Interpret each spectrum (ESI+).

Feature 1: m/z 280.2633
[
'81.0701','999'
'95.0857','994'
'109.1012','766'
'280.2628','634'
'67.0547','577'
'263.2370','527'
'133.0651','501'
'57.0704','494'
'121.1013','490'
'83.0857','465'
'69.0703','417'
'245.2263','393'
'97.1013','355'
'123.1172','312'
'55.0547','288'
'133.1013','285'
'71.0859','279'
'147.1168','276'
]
Composition C18H34NO+; not identified further. Class: Fatty Acyls. RT 5.9 min.
Assigned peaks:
55.0547 C4H7+
57.0704 C4H9+
67.0547 C5H7+
69.0703 C5H9+
71.0859 C5H11+
81.0701 C6H9+
83.0857 C6H11+
95.0857 C7H11+
97.1013 C7H13+
109.1012 C8H13+
121.1013 C9H13+
123.1172 C9H15+
133.1013 C10H13+
147.1168 C11H15+
245.2263 C18H29+ (loss of H2O + NH3)
263.2370 C18H31O+ (loss of NH3)
280.2628 C18H34NO+ (precursor)

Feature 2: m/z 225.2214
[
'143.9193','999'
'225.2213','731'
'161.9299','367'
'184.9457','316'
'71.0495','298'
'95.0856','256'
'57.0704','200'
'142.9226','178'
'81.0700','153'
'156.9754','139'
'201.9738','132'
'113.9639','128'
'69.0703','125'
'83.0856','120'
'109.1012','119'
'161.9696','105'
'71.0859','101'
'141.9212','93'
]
Best ion formula, uncertain: C15H29O+. Some main peaks are unassigned, so the spectrum may be mixed. RT 7.0 min.

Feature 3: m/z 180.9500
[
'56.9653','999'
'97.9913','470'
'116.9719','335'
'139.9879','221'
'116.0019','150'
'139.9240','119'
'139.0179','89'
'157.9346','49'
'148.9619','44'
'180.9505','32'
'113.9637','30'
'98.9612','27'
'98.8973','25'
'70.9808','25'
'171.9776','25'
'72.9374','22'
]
Likely inorganic or metal-containing ion. RT 6.3 min.

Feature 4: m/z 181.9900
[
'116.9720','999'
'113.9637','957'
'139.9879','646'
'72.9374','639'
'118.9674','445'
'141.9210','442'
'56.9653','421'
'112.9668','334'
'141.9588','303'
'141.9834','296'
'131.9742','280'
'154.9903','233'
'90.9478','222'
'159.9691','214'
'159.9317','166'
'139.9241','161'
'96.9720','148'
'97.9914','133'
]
Likely inorganic or metal-containing ion. RT 6.5 min.

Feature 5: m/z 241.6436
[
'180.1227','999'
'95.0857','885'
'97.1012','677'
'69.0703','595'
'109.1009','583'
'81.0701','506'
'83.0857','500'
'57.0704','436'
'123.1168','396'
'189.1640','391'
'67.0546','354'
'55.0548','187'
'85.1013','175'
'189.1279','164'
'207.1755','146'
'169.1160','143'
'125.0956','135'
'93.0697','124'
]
Not annotated. RT 7.4 min.

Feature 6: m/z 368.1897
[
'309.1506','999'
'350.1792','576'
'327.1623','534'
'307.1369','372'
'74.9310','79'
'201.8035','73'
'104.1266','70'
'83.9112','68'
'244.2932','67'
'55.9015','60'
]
Losses from the precursor: H2O to 350.1792. Formula candidates: C19H30NO4S+ (66% of fragment height). If right, neutral C19H29NO4S, [M+H]+. If C19H30NO4S+: peaks explained: 350.1792 C19H28NO3S+, 327.1623 C17H27O4S+, 309.1506 C17H25O3S+, 307.1369 C17H23O3S+. RT 6.1 min.

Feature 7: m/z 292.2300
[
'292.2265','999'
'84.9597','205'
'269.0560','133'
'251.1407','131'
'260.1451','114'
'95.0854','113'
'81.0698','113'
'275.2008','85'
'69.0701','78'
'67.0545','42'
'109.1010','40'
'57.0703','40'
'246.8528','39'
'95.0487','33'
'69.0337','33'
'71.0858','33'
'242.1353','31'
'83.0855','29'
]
Fragments with one fitting formula: 83.0855 C6H11+, 81.0698 C6H9+, 71.0858 C5H11+, 69.0701 C5H9+, 69.0337 C4H5O+, 67.0545 C5H7+, 57.0703 C4H9+. RT 5.3 min.

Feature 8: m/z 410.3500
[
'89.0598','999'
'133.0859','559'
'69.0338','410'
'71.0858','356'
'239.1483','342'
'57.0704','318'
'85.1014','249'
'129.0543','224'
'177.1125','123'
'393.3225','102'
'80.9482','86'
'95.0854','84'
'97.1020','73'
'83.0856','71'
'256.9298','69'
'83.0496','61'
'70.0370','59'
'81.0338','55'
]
Tentatively 2-[2-[2-[2-(2-undecoxyethoxy)ethoxy]ethoxy]ethoxy]ethanol, CCCCCCCCCCCOCCOCCOCCOCCOCCO or a related isomer (C21H44O6, [M+NH4]+). Class: Organooxygen compounds. RT 6.8 min.
Ranked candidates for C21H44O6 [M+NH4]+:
2-[2-[2-[2-(2-undecoxyethoxy)ethoxy]ethoxy]ethoxy]ethanol, CCCCCCCCCCCOCCOCCOCCOCCOCCO 55%
CC(C)CCCCCCCCOCCOCCOCCOCCOCCO 6%
CCCCCCCC(C)CCOCCOCCOCCOCCOCCO 5%
CCC(C)CCCCCCCOCCOCCOCCOCCOCCO 5%
not listed 29%
Assigned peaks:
57.0704 C4H9+
69.0338 C4H5O+
71.0858 C5H11+
81.0338 C5H5O+
83.0496 C5H7O+
83.0856 C6H11+
85.1014 C6H13+
95.0854 C7H11+
97.1020 C7H13+
129.0543 C6H9O3+
239.1483 C10H23O6+
393.3225 C21H45O6+ (loss of NH3)

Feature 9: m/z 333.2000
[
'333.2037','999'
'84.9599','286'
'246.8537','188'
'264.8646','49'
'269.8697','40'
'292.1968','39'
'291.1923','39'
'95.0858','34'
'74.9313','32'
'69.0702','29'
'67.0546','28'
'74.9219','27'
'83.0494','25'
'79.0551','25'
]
Fragments with one fitting formula: 95.0858 C7H11+, 83.0494 C5H7O+, 69.0702 C5H9+, 67.0546 C5H7+. RT 6.2 min.

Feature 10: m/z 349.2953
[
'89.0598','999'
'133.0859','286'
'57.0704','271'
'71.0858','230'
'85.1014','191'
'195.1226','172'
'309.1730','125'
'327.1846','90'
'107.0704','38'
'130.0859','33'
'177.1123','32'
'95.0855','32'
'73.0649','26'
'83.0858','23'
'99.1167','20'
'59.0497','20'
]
[M+H]+ of C19H40O5; probably 2-[2-[2-(2-undecoxyethoxy)ethoxy]ethoxy]ethanol, CCCCCCCCCCCOCCOCCOCCOCCO or a near isomer. Class: Organooxygen compounds. RT 6.8 min.
Ranked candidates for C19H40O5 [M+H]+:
2-[2-[2-(2-undecoxyethoxy)ethoxy]ethoxy]ethanol, CCCCCCCCCCCOCCOCCOCCOCCO 71%
not listed 29%
Assigned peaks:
57.0704 C4H9+
71.0858 C5H11+
85.1014 C6H13+
195.1226 C8H19O5+

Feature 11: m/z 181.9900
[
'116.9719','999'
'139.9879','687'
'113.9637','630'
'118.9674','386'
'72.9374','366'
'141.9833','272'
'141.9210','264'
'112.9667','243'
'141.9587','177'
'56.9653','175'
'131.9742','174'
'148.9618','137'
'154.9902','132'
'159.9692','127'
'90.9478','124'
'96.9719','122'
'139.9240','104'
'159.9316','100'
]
Likely inorganic or metal-containing ion. RT 7.1 min.

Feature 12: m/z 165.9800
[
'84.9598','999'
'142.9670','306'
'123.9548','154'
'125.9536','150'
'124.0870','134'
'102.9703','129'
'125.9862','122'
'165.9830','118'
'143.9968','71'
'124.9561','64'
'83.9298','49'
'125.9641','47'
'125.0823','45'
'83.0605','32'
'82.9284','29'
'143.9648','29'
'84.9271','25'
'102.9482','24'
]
Likely inorganic or metal-containing ion. RT 7.0 min.

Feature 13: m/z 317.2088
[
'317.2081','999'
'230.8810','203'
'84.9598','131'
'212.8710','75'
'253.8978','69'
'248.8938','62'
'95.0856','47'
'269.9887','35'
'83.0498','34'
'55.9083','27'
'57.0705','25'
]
Best ion formula, uncertain: C18H30NaO3+. Another ion of the same compound would help confirm this. RT 6.0 min.

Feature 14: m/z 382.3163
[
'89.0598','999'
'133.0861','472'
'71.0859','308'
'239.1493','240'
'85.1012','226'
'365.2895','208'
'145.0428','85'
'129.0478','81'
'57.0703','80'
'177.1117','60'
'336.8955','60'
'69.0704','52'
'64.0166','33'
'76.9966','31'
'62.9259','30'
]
Tentatively 3,6,9,12,15-Pentaoxatetracosan-1-ol, CCCCCCCCCOCCOCCOCCOCCOCCO or a related isomer (C19H40O6, [M+NH4]+). Class: Organooxygen compounds. RT 5.9 min.
Ranked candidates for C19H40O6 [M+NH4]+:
3,6,9,12,15-Pentaoxatetracosan-1-ol, CCCCCCCCCOCCOCCOCCOCCOCCO 37%
CCC(C)CCCCCOCCOCCOCCOCCOCCO 7%
CCCCCCC(C)COCCOCCOCCOCCOCCO 7%
CCCC(C)CCCCOCCOCCOCCOCCOCCO 5%
CCCCCC(C)CCOCCOCCOCCOCCOCCO 5%
not listed 39%
Assigned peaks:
57.0703 C4H9+
69.0704 C5H9+
71.0859 C5H11+
85.1012 C6H13+
89.0598 C4H9O2+
133.0861 C6H13O3+
177.1117 C8H17O4+
239.1493 C10H23O6+
365.2895 C19H41O6+ (loss of NH3)

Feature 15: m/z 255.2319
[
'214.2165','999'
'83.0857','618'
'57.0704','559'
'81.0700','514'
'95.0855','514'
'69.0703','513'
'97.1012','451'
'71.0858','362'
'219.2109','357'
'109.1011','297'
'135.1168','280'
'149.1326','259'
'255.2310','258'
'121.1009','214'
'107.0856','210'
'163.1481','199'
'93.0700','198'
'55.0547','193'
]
Composition C16H31O2+; not identified further. Class: Fatty Acyls. RT 6.6 min.
Assigned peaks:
55.0547 C4H7+
57.0704 C4H9+
69.0703 C5H9+
71.0858 C5H11+
81.0700 C6H9+
83.0857 C6H11+
93.0700 C7H9+
95.0855 C7H11+
97.1012 C7H13+
107.0856 C8H11+
109.1011 C8H13+
121.1009 C9H13+
135.1168 C10H15+
219.2109 C16H27+ (loss of 2 H2O)
255.2310 C16H31O2+ (precursor)

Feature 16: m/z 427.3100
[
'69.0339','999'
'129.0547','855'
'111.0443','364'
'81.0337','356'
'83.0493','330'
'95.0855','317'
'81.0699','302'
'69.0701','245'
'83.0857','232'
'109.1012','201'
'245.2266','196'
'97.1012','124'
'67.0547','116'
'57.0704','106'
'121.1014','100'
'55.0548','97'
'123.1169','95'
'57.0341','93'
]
Fragments with one fitting formula: 129.0547 C6H9O3+, 123.1169 C9H15+, 121.1014 C9H13+, 111.0443 C6H7O2+, 109.1012 C8H13+, 97.1012 C7H13+, 95.0855 C7H11+, 83.0857 C6H11+, 83.0493 C5H7O+, 81.0699 C6H9+, 81.0337 C5H5O+, 69.0701 C5H9+, 69.0339 C4H5O+, 67.0547 C5H7+, 57.0704 C4H9+, 57.0341 C3H5O+, 55.0548 C4H7+. RT 5.2 min.

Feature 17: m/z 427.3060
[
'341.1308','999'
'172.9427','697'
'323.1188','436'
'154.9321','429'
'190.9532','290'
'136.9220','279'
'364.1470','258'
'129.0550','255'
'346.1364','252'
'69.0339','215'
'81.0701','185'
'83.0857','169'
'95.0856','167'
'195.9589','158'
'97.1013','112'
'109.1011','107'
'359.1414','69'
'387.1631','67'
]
Composition C24H43O6+; not identified further. This scan alone may not settle the call. Some main peaks are unassigned, so the spectrum may be mixed. RT 5.8 min.

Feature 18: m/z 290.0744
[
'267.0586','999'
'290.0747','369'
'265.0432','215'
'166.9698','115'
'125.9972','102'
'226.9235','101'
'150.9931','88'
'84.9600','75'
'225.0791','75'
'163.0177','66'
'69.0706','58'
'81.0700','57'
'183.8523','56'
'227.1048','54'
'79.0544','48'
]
Fragments with one fitting formula: 81.0700 C6H9+, 69.0706 C5H9+. RT 6.0 min.

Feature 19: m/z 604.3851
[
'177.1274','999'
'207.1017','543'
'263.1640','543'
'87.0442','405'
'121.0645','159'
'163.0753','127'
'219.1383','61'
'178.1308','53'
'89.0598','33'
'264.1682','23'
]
Likely Cc1cc(CCC(=O)OCCOCCOCCOC(=O)CCc2cc(C)c(O)c(C(C)(C)C)c2)cc(C(C)(C)C)c1O (C34H50O8, [M+NH4]+). Class: Benzene and substituted derivatives. RT 7.3 min.
Ranked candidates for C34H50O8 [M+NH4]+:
Cc1cc(CCC(=O)OCCOCCOCCOC(=O)CCc2cc(C)c(O)c(C(C)(C)C)c2)cc(C(C)(C)C)c1O 85%
not listed 15%
Assigned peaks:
87.0442 C4H7O2+
121.0645 C8H9O+
163.0753 C10H11O2+
177.1274 C12H17O+ from *Cc1cc(C)c(O)c(C(C)(C)C)c1
207.1017 C12H15O3+
219.1383 C14H19O2+ from *C(=O)CCc1cc(C)c(O)c(C(C)(C)C)c1
263.1640 C16H23O3+ from *CCOC(=O)CCc1cc(C)c(O)c(C(C)(C)C)c1

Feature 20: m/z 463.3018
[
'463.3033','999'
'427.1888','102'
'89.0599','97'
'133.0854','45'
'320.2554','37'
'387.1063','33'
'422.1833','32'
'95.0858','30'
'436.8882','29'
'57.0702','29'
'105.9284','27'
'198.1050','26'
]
Composition C25H44NaO6+; not identified further. Class: Benzene and substituted derivatives. Another ion of the same compound would help confirm this. RT 6.9 min.
Assigned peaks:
57.0702 C4H9+
95.0858 C7H11+
198.1050 C14H14O+•
463.3033 C25H44NaO6+ (precursor)

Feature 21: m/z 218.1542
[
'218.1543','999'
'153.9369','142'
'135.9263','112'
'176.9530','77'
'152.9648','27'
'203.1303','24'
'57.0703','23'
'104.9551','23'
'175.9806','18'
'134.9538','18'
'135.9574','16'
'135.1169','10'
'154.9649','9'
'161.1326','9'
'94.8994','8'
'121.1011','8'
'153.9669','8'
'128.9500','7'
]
Composition C14H20NO+; not identified further. This scan alone may not settle the call. RT 6.6 min.

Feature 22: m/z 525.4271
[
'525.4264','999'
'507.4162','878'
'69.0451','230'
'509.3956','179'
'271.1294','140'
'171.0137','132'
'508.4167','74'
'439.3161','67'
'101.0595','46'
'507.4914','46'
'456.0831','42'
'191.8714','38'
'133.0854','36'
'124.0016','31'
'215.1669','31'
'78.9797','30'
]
Losses from the precursor: H2O to 507.4162. Formula candidates: C30H57N2O5+ (66% of fragment height). If right, neutral C30H56N2O5, [M+H]+. If C30H57N2O5+: fragments: 509.3956 C29H53N2O5+, 507.4162 C30H55N2O4+, 439.3161 C24H43N2O5+, 271.1294 C12H19N2O5+, 101.0595 C5H9O2+, 69.0451 C3H5N2+. RT 6.8 min.

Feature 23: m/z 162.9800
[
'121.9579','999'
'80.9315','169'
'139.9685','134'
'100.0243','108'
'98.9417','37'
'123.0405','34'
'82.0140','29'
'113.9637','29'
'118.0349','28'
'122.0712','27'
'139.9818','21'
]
Likely inorganic or metal-containing ion. This scan alone may not settle the call. RT 7.5 min.

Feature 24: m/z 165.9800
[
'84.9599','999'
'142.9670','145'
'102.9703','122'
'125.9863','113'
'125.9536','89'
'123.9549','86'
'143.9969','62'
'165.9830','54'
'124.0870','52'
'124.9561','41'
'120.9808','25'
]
Likely inorganic or metal-containing ion. RT 5.8 min.

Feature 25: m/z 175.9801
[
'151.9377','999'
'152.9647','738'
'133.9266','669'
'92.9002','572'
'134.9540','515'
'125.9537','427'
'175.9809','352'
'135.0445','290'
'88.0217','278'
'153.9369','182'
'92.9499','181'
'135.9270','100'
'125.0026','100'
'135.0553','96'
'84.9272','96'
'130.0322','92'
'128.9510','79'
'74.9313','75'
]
Likely inorganic or metal-containing ion. RT 5.4 min.

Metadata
MS platform: Q Exactive
Run type: blank
Method: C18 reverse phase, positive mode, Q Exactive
Project: ONR Primary - plasma
MassIVE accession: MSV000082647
